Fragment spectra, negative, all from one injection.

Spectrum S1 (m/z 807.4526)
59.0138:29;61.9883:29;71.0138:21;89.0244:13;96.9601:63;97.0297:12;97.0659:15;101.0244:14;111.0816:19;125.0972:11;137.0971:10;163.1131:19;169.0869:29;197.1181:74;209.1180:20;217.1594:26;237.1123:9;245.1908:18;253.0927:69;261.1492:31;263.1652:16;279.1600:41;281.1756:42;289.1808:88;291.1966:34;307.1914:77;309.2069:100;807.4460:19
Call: By mass alone: 163.1131 C11H15O-, 137.0971 C9H13O-, 125.0972 C8H13O-, 111.0816 C7H11O-, 101.0244 C4H5O3-, 97.0659 C6H9O-, 97.0297 C5H5O2-, 89.0244 C3H5O3-, 71.0138 C3H3O2-, 59.0138 C2H3O2-. CE 27.5.

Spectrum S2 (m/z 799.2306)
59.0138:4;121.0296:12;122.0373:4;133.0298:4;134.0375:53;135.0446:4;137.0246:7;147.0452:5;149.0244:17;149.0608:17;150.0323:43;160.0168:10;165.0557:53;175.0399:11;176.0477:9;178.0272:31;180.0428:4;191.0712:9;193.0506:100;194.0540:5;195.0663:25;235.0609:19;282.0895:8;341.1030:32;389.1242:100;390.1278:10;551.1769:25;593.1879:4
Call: Likely formula C35H44O21 ([M-H]-, ion C35H43O21-). CE 27.5.
Assigned peaks: 121.0296: C7H5O2- | 133.0298: C8H5O2- | 134.0375: C8H6O2-• | 137.0246: C7H5O3- | 147.0452: C9H7O2- | 149.0244: C8H5O3- | 149.0608: C9H9O2- | 150.0323: C8H6O3-• | 165.0557: C9H9O3- | 175.0399: C10H7O3- | 178.0272: C9H6O4-• | 191.0712: C11H11O3- | 193.0506: C10H9O4- | 195.0663: C10H11O4- | 235.0609: C12H11O5- | 341.1030: C19H17O6- | 389.1242: C20H21O8- | 551.1769: C26H31O13-

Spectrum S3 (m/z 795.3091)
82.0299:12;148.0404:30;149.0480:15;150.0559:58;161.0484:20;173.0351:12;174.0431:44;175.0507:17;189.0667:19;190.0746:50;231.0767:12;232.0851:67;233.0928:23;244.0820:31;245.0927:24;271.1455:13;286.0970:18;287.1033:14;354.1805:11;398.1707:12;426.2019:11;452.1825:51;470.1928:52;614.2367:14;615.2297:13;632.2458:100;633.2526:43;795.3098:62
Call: By mass alone: 150.0559 C8H8NO2-, 148.0404 C8H6NO2-, 82.0299 C4H4NO-. CE 27.5.

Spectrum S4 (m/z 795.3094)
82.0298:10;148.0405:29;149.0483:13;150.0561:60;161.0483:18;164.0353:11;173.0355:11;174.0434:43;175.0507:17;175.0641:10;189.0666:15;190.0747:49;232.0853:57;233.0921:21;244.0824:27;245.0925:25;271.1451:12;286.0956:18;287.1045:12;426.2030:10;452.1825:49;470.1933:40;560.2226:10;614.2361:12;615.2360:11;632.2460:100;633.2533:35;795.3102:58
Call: By mass alone: 164.0353 C8H6NO3-, 150.0561 C8H8NO2-, 148.0405 C8H6NO2-, 82.0298 C4H4NO-. CE 27.5.

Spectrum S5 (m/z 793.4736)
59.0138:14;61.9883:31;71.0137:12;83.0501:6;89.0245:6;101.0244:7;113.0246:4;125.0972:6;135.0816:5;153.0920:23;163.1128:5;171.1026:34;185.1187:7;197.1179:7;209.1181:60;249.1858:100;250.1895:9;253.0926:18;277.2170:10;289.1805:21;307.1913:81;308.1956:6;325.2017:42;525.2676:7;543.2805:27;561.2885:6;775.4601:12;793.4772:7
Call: By mass alone: 171.1026 C9H15O3-, 135.0816 C9H11O-, 125.0972 C8H13O-, 101.0244 C4H5O3-, 89.0245 C3H5O3-, 83.0501 C5H7O-, 71.0137 C3H3O2-, 59.0138 C2H3O2-. CE 27.5.

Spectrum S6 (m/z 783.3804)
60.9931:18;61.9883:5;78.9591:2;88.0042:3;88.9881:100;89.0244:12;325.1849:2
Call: Ion formula probably C39H59O16-. CE 27.5.
Assigned peaks: 60.9931: CHO3- | 88.9881: C2HO4- | 89.0244: C3H5O3-

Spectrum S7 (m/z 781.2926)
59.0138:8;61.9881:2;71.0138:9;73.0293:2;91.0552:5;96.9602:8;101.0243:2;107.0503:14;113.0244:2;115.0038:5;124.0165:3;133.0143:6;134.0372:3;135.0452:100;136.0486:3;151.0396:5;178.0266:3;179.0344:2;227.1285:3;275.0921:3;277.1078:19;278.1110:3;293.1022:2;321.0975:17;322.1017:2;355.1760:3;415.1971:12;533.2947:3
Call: Ion formula probably C37H49O18-. CE 27.5.
Assigned peaks: 59.0138: C2H3O2- | 71.0138: C3H3O2- | 91.0552: C7H7- | 107.0503: C7H7O- | 115.0038: C4H3O4- | 133.0143: C4H5O5- | 135.0452: C8H7O2- | 151.0396: C8H7O3- | 277.1078: C15H17O5- | 415.1971: C20H31O9-

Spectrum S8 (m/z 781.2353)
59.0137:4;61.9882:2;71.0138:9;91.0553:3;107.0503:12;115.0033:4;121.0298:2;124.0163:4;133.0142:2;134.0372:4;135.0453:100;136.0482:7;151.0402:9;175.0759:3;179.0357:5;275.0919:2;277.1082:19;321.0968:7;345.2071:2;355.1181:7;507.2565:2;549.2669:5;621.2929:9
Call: Ion formula probably C39H41O17-. CE 27.5.
Assigned peaks: 59.0137: C2H3O2- | 71.0138: C3H3O2- | 107.0503: C7H7O- | 115.0033: C4H3O4- | 135.0453: C8H7O2- | 151.0402: C8H7O3- | 179.0357: C9H7O4- | 277.1082: C15H17O5-

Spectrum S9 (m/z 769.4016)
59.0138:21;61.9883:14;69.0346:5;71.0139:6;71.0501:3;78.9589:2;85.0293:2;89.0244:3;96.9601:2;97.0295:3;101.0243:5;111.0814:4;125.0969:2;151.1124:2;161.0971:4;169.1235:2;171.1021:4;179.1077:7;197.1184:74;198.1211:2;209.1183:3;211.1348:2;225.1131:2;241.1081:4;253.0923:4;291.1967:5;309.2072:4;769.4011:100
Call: By mass alone: 161.0971 C11H13O-, 111.0814 C7H11O-, 101.0243 C4H5O3-, 71.0139 C3H3O2-, 69.0346 C4H5O-, 59.0138 C2H3O2-. CE 27.5.

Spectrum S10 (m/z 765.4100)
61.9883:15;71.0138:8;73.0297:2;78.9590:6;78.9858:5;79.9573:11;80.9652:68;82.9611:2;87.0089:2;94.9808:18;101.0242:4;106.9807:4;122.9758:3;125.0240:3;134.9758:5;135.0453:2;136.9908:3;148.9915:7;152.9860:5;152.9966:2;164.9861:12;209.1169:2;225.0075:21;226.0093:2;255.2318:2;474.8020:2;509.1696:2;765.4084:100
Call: Ion formula probably C37H65O14S-. CE 27.5.
Assigned peaks: 71.0138: C3H3O2- | 78.9858: CH3O2S- | 80.9652: HO3S- | 94.9808: CH3O3S- | 101.0242: C4H5O3- | 106.9807: C2H3O3S- | 134.9758: C3H3O4S- | 148.9915: C4H5O4S- | 152.9860: C3H5O5S- | 164.9861: C4H5O5S- | 225.0075: C6H9O7S- | 765.4084: C37H65O14S- (precursor)

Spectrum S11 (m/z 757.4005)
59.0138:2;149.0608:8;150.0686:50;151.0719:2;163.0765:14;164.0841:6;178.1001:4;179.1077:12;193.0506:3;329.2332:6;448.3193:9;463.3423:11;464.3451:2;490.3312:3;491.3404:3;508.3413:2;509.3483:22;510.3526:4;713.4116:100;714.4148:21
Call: Ion formula probably C38H61O15-. CE 27.5.
Assigned peaks: 149.0608: C9H9O2- | 150.0686: C9H10O2-• | 163.0765: C10H11O2- | 179.1077: C11H15O2- | 329.2332: C18H33O5- | 509.3483: C29H49O7- | 713.4116: C37H61O13- loss of CO2

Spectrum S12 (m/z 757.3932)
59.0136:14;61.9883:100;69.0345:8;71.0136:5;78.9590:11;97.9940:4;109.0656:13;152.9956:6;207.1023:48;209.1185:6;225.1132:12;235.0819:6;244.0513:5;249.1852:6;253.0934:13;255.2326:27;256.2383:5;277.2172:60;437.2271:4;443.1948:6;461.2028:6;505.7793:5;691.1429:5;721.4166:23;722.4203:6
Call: Neutral losses: HCl to 721.4166. By mass alone: 69.0345 C4H5O-, 59.0136 C2H3O2-. CE 27.5.

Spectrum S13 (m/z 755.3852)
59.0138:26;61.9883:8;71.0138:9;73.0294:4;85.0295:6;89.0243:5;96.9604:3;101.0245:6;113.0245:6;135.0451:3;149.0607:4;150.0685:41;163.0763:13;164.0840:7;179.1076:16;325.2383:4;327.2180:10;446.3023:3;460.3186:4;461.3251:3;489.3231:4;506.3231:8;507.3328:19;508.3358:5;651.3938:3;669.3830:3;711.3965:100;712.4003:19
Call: Likely formula C38H60O15 ([M-H]-, ion C38H59O15-). CE 27.5.
Assigned peaks: 59.0138: C2H3O2- | 71.0138: C3H3O2- | 85.0295: C4H5O2- | 89.0243: C3H5O3- | 101.0245: C4H5O3- | 113.0245: C5H5O3- | 149.0607: C9H9O2- | 150.0685: C9H10O2-• | 163.0763: C10H11O2- | 179.1076: C11H15O2- | 325.2383: C19H33O4- | 327.2180: C18H31O5- | 507.3328: C29H47O7- | 711.3965: C37H59O13- loss of CO2

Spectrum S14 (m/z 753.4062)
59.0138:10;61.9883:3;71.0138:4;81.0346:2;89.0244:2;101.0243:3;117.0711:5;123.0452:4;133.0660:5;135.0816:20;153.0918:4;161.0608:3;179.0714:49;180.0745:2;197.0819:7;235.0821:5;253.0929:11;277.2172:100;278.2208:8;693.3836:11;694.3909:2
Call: By mass alone: 135.0816 C9H11O-, 117.0711 C9H9-, 59.0138 C2H3O2-. CE 27.5.

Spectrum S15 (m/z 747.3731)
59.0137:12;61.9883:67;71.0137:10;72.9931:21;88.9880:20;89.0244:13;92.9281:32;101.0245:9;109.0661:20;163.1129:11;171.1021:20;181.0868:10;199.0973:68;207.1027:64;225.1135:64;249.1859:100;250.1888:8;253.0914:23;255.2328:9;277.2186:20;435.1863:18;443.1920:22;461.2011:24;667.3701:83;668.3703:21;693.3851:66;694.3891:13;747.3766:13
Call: By mass alone: 163.1129 C11H15O-, 109.0661 C7H9O-, 101.0245 C4H5O3-, 89.0244 C3H5O3-, 72.9931 C2HO3-, 71.0137 C3H3O2-, 59.0137 C2H3O2-. CE 27.5.

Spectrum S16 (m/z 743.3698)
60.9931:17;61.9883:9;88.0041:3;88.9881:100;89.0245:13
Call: Formula candidates: C46H51N2O7-, score 0.10. By mass alone: 89.0245 C3H5O3-. CE 27.5.

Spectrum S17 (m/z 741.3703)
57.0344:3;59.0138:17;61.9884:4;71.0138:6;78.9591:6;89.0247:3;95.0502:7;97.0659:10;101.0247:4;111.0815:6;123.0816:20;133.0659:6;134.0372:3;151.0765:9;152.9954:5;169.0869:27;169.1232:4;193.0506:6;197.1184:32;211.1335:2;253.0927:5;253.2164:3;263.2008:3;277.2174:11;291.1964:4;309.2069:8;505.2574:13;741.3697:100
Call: Ion formula probably C37H57O15-. CE 27.5.
Assigned peaks: 57.0344: C3H5O- | 59.0138: C2H3O2- | 71.0138: C3H3O2- | 89.0247: C3H5O3- | 95.0502: C6H7O- | 97.0659: C6H9O- | 101.0247: C4H5O3- | 111.0815: C7H11O- | 123.0816: C8H11O- | 133.0659: C9H9O- | 151.0765: C9H11O2- | 169.0869: C9H13O3- | 169.1232: C10H17O2- | 193.0506: C10H9O4- | 197.1184: C11H17O3- | 211.1335: C12H19O3- | 253.0927: C9H17O8- | 277.2174: C18H29O2- | 291.1964: C18H27O3- | 309.2069: C18H29O4- | 741.3697: C37H57O15- (precursor)

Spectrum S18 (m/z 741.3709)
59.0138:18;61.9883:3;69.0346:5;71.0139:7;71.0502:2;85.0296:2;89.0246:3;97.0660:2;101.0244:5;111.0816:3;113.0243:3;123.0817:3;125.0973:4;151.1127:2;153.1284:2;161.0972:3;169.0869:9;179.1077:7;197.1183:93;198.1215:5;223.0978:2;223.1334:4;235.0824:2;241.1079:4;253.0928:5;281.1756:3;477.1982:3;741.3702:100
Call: By mass alone: 101.0244 C4H5O3-, 71.0139 C3H3O2-, 69.0346 C4H5O-, 59.0138 C2H3O2-. CE 27.5.

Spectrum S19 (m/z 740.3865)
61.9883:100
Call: Formula candidates: C37H58NO14-, score 0.76. CE 27.5.

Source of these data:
Species named by the depositors: Adiantum capillus-veneris
Acquired on: Q Exactive
Project: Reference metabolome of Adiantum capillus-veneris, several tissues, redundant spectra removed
